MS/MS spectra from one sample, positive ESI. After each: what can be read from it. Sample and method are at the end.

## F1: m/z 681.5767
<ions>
  <Peak mz="235.207" rel_int="13.29"/>
  <Peak mz="339.299" rel_int="18.71" assignment="C20H39N2O2+"/>
  <Peak mz="348.321" rel_int="11.83"/>
  <Peak mz="349.287" rel_int="34.06" assignment="C26H37+"/>
  <Peak mz="350.278" rel_int="12.89"/>
  <Peak mz="367.295" rel_int="34.99" assignment="C21H39N2O3+"/>
  <Peak mz="368.278" rel_int="25.76" assignment="C21H38NO4+"/>
  <Peak mz="385.306" rel_int="100.00" assignment="C21H41N2O4+"/>
  <Peak mz="386.307" rel_int="18.85"/>
  <Peak mz="403.314" rel_int="35.96"/>
  <Peak mz="411.357" rel_int="17.48" assignment="C24H47N2O3+"/>
  <Peak mz="563.502" rel_int="31.79" assignment="C36H67O4+"/>
  <Peak mz="664.549" rel_int="12.36" assignment="C40H74NO6+ loss of NH3"/>
  <Peak mz="681.579" rel_int="52.49" assignment="precursor"/>
</ions>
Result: Ion C40H77N2O6+, likely [M+H]+ of C40H76N2O6; structure open. Likely class: Carboxylic acids and derivatives. Elutes at 431 s.

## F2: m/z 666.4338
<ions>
  <Peak mz="184.074" rel_int="100.00" assignment="C5H15NO4P+"/>
  <Peak mz="185.085" rel_int="10.11"/>
  <Peak mz="283.193" rel_int="6.19"/>
  <Peak mz="333.290" rel_int="6.25"/>
  <Peak mz="351.302" rel_int="27.59" assignment="C19H44O3P+"/>
  <Peak mz="352.306" rel_int="9.12"/>
  <Peak mz="353.282" rel_int="6.41"/>
  <Peak mz="467.667" rel_int="6.36"/>
  <Peak mz="496.267" rel_int="5.97" assignment="C22H43NO9P+"/>
  <Peak mz="532.331" rel_int="5.86"/>
  <Peak mz="587.232" rel_int="6.25"/>
  <Peak mz="609.229" rel_int="6.47"/>
  <Peak mz="610.236" rel_int="5.91"/>
  <Peak mz="666.440" rel_int="12.10" assignment="precursor"/>
</ions>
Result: Ion C33H65NO10P+, likely [M+H]+ of C33H64NO10P; structure open. Elutes at 428 s.

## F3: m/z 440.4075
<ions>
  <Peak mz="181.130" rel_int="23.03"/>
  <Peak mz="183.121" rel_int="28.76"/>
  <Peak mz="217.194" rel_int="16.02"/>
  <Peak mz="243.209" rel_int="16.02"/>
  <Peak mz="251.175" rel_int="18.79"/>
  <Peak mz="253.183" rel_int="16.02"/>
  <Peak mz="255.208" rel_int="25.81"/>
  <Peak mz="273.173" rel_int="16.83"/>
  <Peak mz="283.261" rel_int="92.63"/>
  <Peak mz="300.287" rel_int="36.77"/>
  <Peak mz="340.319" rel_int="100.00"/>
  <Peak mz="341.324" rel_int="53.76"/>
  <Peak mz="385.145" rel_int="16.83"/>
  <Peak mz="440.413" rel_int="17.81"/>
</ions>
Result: Tentative composition C27H54NO3+. This scan alone may not settle the call. Some main peaks are unassigned, so the spectrum may be mixed. Elutes at 446 s.

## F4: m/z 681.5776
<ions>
  <Peak mz="321.290" rel_int="13.56" assignment="C20H37N2O+"/>
  <Peak mz="337.107" rel_int="24.43"/>
  <Peak mz="339.296" rel_int="25.00"/>
  <Peak mz="349.283" rel_int="17.88" assignment="C21H37N2O2+"/>
  <Peak mz="365.133" rel_int="51.71"/>
  <Peak mz="367.294" rel_int="41.53" assignment="C21H39N2O3+"/>
  <Peak mz="368.283" rel_int="44.70" assignment="C24H36N2O+•"/>
  <Peak mz="385.305" rel_int="100.00" assignment="C21H41N2O4+"/>
  <Peak mz="386.308" rel_int="23.27"/>
  <Peak mz="403.316" rel_int="51.90" assignment="C21H43N2O5+"/>
  <Peak mz="404.320" rel_int="13.94"/>
  <Peak mz="594.247" rel_int="19.32"/>
  <Peak mz="605.245" rel_int="13.94"/>
  <Peak mz="681.581" rel_int="53.56" assignment="precursor"/>
</ions>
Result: Ion C40H77N2O6+, likely [M+H]+ of C40H76N2O6; structure open. This scan alone may not settle the call. Elutes at 407 s.

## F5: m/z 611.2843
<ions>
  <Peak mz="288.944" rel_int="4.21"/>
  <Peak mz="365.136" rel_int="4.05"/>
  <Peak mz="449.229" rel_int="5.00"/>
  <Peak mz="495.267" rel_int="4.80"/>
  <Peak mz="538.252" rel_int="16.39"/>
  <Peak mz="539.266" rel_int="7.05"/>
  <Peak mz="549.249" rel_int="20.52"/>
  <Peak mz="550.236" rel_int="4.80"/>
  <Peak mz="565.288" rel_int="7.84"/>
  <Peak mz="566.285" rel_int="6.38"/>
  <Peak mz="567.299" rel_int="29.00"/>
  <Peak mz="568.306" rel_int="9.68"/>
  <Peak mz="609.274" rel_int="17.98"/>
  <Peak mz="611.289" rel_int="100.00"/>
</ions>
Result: Tentative composition C35H39N4O6+. This scan alone may not settle the call. Elutes at 408 s.

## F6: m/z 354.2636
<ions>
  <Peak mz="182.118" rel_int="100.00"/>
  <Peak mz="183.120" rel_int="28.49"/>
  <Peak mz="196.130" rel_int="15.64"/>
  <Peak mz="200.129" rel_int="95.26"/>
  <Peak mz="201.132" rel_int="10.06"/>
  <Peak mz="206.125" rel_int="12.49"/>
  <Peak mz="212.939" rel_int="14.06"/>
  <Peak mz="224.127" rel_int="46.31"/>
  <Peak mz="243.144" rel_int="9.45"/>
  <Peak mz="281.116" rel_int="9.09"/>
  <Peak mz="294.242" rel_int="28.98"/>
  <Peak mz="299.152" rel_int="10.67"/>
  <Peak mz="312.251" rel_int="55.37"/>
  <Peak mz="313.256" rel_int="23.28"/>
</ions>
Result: Tentative composition C20H36NO4+. This scan alone may not settle the call. Elutes at 399 s.

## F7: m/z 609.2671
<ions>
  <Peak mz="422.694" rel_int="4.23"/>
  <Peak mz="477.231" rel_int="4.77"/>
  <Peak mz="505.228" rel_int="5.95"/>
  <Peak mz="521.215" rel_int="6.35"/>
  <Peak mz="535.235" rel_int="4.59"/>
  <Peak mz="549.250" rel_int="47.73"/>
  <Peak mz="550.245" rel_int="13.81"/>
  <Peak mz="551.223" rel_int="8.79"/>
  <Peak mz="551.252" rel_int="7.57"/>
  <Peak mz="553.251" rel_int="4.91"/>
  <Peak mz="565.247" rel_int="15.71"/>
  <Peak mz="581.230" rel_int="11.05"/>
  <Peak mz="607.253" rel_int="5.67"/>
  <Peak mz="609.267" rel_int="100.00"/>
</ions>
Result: Tentative composition C32H42NaO10+. Elutes at 413 s.

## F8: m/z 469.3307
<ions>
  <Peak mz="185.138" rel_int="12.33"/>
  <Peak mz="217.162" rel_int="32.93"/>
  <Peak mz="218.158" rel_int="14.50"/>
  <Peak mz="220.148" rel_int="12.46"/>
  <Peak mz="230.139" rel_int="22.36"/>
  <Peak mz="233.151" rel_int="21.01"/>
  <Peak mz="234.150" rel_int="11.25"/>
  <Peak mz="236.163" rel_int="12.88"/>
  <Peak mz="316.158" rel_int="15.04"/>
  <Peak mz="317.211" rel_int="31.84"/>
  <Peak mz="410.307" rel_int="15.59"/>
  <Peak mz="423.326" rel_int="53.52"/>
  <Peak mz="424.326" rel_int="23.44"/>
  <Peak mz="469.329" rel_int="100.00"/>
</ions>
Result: Composition C30H45O4+; not identified further. Some main peaks are unassigned, so the spectrum may be mixed. Elutes at 423 s.

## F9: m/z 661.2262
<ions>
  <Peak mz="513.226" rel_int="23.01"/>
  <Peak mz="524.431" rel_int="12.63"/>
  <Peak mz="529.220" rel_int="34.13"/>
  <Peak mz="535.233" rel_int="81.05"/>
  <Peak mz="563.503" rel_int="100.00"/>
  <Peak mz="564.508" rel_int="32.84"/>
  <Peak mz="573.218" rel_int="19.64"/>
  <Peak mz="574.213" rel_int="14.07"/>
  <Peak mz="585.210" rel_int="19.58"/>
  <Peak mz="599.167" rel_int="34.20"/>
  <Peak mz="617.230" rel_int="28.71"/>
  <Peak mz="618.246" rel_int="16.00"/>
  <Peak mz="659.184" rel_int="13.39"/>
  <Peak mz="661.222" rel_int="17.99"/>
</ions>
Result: Tentative composition C35H34N4NaO8+. Another ion of the same compound would help confirm this. Elutes at 443 s.

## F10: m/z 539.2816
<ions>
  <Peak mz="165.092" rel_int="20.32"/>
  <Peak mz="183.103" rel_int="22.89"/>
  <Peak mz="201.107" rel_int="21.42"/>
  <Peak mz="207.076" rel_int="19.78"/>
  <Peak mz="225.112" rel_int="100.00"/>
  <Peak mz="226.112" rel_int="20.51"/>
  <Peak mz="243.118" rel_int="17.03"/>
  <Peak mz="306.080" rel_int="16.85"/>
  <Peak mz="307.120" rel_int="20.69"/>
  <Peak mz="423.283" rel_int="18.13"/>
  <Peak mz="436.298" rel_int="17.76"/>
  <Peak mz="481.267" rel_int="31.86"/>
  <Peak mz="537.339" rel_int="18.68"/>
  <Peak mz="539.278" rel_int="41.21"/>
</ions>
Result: Tentative composition C26H44NaO10+. This scan alone may not settle the call. Elutes at 429 s.

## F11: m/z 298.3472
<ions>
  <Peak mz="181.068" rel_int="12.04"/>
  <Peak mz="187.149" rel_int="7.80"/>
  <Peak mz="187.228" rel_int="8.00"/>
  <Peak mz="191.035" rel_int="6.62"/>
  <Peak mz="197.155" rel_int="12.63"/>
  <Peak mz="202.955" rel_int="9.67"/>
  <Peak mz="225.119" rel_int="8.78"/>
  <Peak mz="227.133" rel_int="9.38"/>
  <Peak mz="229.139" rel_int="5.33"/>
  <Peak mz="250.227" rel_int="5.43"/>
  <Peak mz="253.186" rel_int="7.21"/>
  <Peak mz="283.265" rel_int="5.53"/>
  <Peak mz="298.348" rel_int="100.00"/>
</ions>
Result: Tentative composition C20H44N+. Elutes at 416 s.

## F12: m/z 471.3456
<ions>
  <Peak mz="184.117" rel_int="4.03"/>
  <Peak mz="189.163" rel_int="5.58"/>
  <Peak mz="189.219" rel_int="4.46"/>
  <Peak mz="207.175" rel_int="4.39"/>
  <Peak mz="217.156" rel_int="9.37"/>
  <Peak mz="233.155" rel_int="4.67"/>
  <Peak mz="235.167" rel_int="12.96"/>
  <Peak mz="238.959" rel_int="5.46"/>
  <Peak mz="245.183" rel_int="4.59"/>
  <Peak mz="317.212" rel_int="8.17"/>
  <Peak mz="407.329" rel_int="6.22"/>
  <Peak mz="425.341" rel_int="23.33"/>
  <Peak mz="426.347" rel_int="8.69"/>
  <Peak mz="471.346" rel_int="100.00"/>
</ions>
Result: Composition C30H47O4+; not identified further. Elutes at 401 s.

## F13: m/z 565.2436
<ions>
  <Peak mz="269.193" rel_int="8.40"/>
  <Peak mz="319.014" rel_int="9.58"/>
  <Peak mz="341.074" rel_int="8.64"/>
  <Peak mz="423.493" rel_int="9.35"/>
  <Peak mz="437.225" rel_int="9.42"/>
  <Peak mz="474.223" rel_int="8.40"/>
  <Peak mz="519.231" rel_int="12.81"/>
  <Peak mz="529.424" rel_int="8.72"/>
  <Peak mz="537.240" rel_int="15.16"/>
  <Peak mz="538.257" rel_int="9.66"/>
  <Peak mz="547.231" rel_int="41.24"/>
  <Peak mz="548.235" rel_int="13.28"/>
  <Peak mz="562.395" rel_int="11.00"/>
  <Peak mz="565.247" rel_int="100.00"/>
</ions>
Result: Ion C33H33N4O5+, likely [M+H]+ of C33H32N4O5; structure open. Elutes at 425 s.

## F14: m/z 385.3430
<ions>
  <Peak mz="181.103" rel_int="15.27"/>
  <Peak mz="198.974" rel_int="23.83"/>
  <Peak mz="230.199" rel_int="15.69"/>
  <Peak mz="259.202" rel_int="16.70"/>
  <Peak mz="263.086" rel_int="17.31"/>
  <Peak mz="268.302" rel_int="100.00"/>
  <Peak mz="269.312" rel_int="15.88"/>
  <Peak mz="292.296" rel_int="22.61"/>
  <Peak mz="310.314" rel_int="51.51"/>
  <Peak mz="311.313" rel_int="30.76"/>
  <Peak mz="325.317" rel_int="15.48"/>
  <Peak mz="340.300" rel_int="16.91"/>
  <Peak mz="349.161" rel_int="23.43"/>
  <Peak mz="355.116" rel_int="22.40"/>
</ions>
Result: Tentative composition C22H45N2O3+. This scan alone may not settle the call. Some main peaks are unassigned, so the spectrum may be mixed. Elutes at 434 s.

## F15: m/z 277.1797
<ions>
  <Peak mz="179.106" rel_int="17.60" assignment="C11H15O2+ loss of C6H10O"/>
  <Peak mz="189.092" rel_int="6.98" assignment="C12H13O2+ loss of C5H12O"/>
  <Peak mz="202.134" rel_int="6.35"/>
  <Peak mz="219.051" rel_int="12.82"/>
  <Peak mz="219.138" rel_int="12.61" assignment="C14H19O2+ loss of C3H6O"/>
  <Peak mz="221.143" rel_int="6.25"/>
  <Peak mz="228.972" rel_int="5.62"/>
  <Peak mz="231.993" rel_int="7.09"/>
  <Peak mz="235.168" rel_int="100.00" assignment="C15H23O2+ loss of C2H2O"/>
  <Peak mz="235.202" rel_int="7.81"/>
  <Peak mz="236.171" rel_int="18.54"/>
  <Peak mz="246.063" rel_int="6.56"/>
  <Peak mz="261.150" rel_int="10.31"/>
  <Peak mz="277.179" rel_int="15.10" assignment="precursor"/>
</ions>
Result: Tentative composition C17H25O3+. This scan alone may not settle the call. Elutes at 408 s.
Structure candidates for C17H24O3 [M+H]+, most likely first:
- 4-(2,6-dimethoxy-4-pentylphenyl)but-3-en-2-one, CCCCCc1cc(OC)c(C=CC(C)=O)c(OC)c1 (0.13)
- C=C(C)COc1cc(C)c(OC(C)=O)c(C(C)(C)C)c1 (0.03)
- none of these (0.84)

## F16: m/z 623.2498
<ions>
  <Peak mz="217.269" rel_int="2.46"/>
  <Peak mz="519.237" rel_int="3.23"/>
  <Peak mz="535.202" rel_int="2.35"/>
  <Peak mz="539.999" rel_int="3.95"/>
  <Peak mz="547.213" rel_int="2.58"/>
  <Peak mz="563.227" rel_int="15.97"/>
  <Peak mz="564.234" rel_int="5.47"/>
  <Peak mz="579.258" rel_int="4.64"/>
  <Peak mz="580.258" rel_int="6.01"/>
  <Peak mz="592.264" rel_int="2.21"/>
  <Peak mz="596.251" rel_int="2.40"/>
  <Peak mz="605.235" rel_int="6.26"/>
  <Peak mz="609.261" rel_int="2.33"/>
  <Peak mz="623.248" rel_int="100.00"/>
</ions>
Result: Composition C35H35N4O7+; not identified further. This scan alone may not settle the call. Elutes at 405 s.

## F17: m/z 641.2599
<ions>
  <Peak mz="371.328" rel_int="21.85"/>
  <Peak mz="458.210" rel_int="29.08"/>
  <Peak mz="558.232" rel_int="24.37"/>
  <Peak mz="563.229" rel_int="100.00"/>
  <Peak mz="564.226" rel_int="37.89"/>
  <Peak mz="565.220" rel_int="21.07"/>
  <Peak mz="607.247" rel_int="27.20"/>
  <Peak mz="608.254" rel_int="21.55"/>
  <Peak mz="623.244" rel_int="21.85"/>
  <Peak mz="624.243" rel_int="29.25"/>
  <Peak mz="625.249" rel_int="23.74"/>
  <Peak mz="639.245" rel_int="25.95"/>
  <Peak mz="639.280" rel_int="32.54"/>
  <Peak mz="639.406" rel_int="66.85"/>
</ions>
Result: Tentative composition C35H37N4O8+. Elutes at 429 s.

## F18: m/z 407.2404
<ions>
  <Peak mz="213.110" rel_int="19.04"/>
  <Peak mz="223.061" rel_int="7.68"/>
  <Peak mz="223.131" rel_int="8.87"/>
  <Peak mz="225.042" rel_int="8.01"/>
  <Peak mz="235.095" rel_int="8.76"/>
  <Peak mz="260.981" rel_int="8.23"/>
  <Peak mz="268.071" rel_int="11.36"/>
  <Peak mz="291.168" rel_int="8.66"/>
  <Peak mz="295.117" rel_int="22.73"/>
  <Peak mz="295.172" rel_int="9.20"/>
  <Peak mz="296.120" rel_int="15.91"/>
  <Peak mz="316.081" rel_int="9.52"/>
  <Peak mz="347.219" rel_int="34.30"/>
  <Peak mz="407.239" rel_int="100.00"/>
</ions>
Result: Tentative composition C21H36NaO6+. Elutes at 433 s.

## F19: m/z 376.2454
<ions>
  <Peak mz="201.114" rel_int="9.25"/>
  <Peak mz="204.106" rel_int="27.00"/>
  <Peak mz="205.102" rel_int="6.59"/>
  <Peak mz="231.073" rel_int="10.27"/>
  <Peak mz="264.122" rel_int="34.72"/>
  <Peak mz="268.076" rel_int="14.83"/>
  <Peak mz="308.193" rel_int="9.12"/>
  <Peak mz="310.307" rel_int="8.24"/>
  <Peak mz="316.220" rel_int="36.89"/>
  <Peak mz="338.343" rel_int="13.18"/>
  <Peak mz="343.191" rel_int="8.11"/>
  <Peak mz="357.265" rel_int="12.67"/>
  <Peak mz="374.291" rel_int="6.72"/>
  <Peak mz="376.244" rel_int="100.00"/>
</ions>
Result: Tentative composition C20H35NNaO4+. This scan alone may not settle the call. Elutes at 451 s.

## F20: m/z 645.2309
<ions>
  <Peak mz="545.215" rel_int="7.86" assignment="C31H30N4NaO4+"/>
  <Peak mz="551.204" rel_int="100.00"/>
  <Peak mz="552.207" rel_int="35.52"/>
  <Peak mz="569.217" rel_int="16.28"/>
  <Peak mz="585.187" rel_int="7.58"/>
  <Peak mz="595.193" rel_int="33.74"/>
  <Peak mz="596.199" rel_int="7.53"/>
  <Peak mz="601.171" rel_int="6.62" assignment="C32H26N4NaO7+ loss of C3H8"/>
  <Peak mz="601.237" rel_int="13.38"/>
  <Peak mz="602.245" rel_int="11.43"/>
  <Peak mz="623.253" rel_int="10.13"/>
  <Peak mz="627.220" rel_int="19.40" assignment="C35H32N4NaO6+ loss of H2O"/>
  <Peak mz="628.223" rel_int="6.82"/>
  <Peak mz="645.230" rel_int="38.45" assignment="precursor"/>
</ions>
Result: Tentative composition C35H34N4NaO7+. Another ion of the same compound would help confirm this. Elutes at 448 s.

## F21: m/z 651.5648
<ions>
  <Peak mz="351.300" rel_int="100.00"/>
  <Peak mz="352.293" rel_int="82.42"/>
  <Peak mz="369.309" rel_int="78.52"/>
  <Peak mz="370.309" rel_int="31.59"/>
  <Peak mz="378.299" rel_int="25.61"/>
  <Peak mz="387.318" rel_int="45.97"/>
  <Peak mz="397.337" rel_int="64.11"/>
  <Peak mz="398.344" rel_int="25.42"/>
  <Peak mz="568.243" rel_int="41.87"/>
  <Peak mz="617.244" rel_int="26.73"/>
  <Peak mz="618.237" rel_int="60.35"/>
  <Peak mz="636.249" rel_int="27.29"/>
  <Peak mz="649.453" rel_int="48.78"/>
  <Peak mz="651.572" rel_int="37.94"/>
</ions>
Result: Tentative composition C39H75N2O5+. This scan alone may not settle the call. Some main peaks are unassigned, so the spectrum may be mixed. Elutes at 423 s.

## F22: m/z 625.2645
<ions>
  <Peak mz="517.223" rel_int="16.42"/>
  <Peak mz="518.228" rel_int="16.03" assignment="C29H32N3O6+"/>
  <Peak mz="545.216" rel_int="63.96" assignment="C33H29N4O4+ loss of C2H8O3"/>
  <Peak mz="546.221" rel_int="29.61"/>
  <Peak mz="547.232" rel_int="36.08" assignment="C33H31N4O4+ loss of C2H6O3"/>
  <Peak mz="548.238" rel_int="21.78" assignment="C30H34N3O7+ loss of C5H3N"/>
  <Peak mz="573.214" rel_int="32.03" assignment="C34H29N4O5+ loss of CH8O2"/>
  <Peak mz="575.229" rel_int="22.22" assignment="C34H31N4O5+ loss of CH6O2"/>
  <Peak mz="605.238" rel_int="77.78"/>
  <Peak mz="606.240" rel_int="18.73"/>
  <Peak mz="607.254" rel_int="68.31" assignment="C35H35N4O6+ loss of H2O"/>
  <Peak mz="608.257" rel_int="24.02"/>
  <Peak mz="623.249" rel_int="91.11"/>
  <Peak mz="625.262" rel_int="100.00" assignment="precursor"/>
</ions>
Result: Composition C35H37N4O7+; not identified further. This scan alone may not settle the call. Elutes at 439 s.

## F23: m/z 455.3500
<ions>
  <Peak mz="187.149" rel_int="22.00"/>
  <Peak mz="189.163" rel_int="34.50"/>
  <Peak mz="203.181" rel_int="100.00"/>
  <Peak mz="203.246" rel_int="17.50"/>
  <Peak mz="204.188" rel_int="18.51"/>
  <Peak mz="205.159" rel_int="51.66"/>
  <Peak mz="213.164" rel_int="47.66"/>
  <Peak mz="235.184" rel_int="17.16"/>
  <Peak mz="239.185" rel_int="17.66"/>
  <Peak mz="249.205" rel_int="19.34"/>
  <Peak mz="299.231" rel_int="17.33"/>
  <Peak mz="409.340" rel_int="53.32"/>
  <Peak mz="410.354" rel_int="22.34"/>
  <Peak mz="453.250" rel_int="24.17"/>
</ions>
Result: Tentative composition C30H47O3+. Some main peaks are unassigned, so the spectrum may be mixed. Elutes at 404 s.

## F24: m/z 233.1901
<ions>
  <Peak mz="174.099" rel_int="5.75"/>
  <Peak mz="175.106" rel_int="6.73"/>
  <Peak mz="177.129" rel_int="6.67"/>
  <Peak mz="185.130" rel_int="5.49"/>
  <Peak mz="187.108" rel_int="7.51"/>
  <Peak mz="189.125" rel_int="5.23"/>
  <Peak mz="201.126" rel_int="10.65"/>
  <Peak mz="201.160" rel_int="4.84"/>
  <Peak mz="203.142" rel_int="4.64" assignment="C14H19O+ loss of C2H6"/>
  <Peak mz="217.099" rel_int="7.78"/>
  <Peak mz="217.158" rel_int="100.00" assignment="C15H21O+ loss of CH4"/>
  <Peak mz="218.158" rel_int="11.05"/>
  <Peak mz="227.822" rel_int="4.18"/>
  <Peak mz="233.190" rel_int="73.93" assignment="precursor"/>
</ions>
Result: Tentative composition C16H25O+. Elutes at 432 s.

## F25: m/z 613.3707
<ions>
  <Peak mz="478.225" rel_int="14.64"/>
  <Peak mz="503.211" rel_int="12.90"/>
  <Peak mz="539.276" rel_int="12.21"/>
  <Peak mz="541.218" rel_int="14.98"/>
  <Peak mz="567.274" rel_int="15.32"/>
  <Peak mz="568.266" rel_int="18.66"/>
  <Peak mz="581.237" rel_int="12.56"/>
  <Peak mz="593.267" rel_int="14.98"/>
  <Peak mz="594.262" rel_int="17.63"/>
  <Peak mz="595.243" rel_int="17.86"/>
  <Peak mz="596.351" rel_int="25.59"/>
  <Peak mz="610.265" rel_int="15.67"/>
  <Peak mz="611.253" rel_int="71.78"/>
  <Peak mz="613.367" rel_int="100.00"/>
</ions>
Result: Tentative composition C34H54NaO8+. This scan alone may not settle the call. Some main peaks are unassigned, so the spectrum may be mixed. Elutes at 456 s.

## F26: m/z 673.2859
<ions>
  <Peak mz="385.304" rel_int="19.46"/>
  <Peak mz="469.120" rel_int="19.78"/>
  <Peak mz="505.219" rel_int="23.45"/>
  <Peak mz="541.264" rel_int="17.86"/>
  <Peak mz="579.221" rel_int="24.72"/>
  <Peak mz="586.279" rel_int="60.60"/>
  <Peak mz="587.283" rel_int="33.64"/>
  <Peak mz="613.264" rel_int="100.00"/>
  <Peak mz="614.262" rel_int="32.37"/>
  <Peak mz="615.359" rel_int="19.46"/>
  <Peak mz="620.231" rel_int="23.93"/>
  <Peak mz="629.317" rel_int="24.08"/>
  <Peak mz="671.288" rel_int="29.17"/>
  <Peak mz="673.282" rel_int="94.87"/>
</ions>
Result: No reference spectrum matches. Ranked ion formulas (unconfirmed): C34H43F2N4O6S+, score 0.12. Neutral losses: C2H4O2 to 613.264. Elutes at 453 s.

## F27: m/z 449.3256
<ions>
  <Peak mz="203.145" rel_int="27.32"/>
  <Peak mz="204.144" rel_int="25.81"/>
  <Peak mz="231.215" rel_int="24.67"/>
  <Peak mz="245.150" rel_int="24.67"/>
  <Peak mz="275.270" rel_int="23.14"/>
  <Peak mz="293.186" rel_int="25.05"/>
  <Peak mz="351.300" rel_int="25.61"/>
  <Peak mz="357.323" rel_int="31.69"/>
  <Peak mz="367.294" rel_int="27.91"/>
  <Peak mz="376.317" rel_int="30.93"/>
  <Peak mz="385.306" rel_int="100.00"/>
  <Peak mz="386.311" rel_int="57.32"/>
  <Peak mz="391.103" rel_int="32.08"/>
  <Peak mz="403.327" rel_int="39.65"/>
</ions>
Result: Tentative composition C27H45O5+. Some main peaks are unassigned, so the spectrum may be mixed. Elutes at 444 s.

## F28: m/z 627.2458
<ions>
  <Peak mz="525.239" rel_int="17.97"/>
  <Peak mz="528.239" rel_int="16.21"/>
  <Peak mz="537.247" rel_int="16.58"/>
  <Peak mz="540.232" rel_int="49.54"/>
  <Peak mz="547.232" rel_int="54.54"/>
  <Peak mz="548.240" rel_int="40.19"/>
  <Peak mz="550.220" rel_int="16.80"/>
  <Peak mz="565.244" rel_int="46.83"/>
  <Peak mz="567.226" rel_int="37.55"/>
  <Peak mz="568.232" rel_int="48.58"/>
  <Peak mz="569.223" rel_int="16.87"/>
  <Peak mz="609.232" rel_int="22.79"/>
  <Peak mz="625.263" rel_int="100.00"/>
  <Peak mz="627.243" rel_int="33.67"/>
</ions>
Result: Tentative composition C34H35N4O8+. This scan alone may not settle the call. Elutes at 442 s.

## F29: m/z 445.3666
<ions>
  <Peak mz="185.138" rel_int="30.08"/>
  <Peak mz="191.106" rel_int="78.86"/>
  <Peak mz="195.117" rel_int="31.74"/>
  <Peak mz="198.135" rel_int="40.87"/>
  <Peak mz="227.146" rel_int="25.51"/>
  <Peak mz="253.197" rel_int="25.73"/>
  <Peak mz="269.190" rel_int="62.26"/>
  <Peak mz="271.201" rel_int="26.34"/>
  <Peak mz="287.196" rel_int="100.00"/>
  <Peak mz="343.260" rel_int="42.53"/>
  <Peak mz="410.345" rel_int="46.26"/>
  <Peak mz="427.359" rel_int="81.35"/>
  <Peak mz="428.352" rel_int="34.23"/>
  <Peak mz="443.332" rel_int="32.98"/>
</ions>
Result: Tentative composition C29H49O3+. Some main peaks are unassigned, so the spectrum may be mixed. Elutes at 430 s.

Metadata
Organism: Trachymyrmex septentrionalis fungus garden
Instrument: maXis
Material: fungus garden
Extract: dichloromethane/methanol
Method: C18 reversed phase, ESI, maXis Q-TOF
Data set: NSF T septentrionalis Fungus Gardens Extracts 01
